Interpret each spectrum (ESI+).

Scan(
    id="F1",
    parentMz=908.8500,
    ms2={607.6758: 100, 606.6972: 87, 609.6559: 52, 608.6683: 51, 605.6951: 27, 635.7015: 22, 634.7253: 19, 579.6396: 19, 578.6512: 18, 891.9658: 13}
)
Best ion formula, uncertain: C57H112NO6+. The selected precursor is its M+2 isotope peak. RT = 29.5 min

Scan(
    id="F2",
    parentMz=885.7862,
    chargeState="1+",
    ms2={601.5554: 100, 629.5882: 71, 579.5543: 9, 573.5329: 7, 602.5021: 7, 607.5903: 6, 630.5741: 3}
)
C55H106NaO6+; most likely C55H106O6 as [M+Na]+. No structure assigned. This scan alone may not settle the call. RT = 29.5 min.
Peaks: 601.5554 = C40H73O3+; 629.5882 = C42H77O3+

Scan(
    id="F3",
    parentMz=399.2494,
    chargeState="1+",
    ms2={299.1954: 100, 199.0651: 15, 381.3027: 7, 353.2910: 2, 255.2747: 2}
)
The ion is C18H40O7P+. This scan alone may not settle the call. RT = 29.9 min

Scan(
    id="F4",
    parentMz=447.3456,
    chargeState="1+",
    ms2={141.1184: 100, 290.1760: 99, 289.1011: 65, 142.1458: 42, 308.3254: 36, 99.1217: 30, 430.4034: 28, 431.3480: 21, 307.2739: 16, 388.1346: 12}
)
Best ion formula, uncertain: C28H47O4+. This scan alone may not settle the call. Some main peaks are unassigned, so the spectrum may be mixed. RT = 30.3 min

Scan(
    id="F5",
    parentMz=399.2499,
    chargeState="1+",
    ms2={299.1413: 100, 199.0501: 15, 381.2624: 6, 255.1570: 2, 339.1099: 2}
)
The ion is C18H40O7P+. This scan alone may not settle the call. Some main peaks are unassigned, so the spectrum may be mixed. RT = 30.6 min

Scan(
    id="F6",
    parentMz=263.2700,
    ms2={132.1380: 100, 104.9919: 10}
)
Best ion formula, uncertain: C14H35N2O2+. RT = 30.7 min.
Peaks: 132.1380 = C7H18NO+

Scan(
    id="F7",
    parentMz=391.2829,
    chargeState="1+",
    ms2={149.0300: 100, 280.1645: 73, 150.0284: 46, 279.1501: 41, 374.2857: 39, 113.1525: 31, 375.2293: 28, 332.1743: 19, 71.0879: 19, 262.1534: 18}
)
The ion is C24H39O4+. This scan alone may not settle the call. Some main peaks are unassigned, so the spectrum may be mixed. RT = 30.7 min

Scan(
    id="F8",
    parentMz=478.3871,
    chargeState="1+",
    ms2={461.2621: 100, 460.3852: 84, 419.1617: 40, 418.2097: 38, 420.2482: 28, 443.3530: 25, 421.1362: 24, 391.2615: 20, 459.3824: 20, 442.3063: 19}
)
Best ion formula, uncertain: C29H52NO4+. This scan alone may not settle the call. RT = 30.9 min

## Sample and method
Source: Homo sapiens
MS platform: LTQ Velos ETD
Study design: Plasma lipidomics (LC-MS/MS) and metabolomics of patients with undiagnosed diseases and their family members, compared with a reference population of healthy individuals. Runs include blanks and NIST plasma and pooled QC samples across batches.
Method: LC-MS/MS lipidomics, positive mode
Material: blood plasma
Study: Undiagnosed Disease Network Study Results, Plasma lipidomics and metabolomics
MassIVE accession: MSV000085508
